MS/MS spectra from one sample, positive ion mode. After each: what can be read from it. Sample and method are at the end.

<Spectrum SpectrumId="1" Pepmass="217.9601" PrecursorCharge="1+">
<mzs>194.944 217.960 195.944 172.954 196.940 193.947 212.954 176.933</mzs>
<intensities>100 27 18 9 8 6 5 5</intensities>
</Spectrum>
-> Reads as inorganic or metal-containing ion. (p = 0.80). Retention time: 8.7 min.

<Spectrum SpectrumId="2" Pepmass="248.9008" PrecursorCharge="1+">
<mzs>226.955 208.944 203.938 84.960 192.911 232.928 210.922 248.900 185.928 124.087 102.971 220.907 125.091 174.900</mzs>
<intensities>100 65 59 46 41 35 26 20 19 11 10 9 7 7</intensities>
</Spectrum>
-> Reads as inorganic or metal-containing ion. (p = 0.80). Retention time: 8.7 min.

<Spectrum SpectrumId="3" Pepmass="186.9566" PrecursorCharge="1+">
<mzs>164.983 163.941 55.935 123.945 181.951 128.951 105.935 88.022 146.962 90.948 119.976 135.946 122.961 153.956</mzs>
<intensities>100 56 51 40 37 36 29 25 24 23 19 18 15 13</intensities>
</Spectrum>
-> Reads as inorganic or metal-containing ion. (p = 0.80). Retention time: 8.7 min.

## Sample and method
Instrument: Q Exactive
Run details: method: Q Exactive, Vanquish, DDA, positive mode; run type: blank
Study: cyclic peptide 94NPD2 - positive mode
Tags: gnps
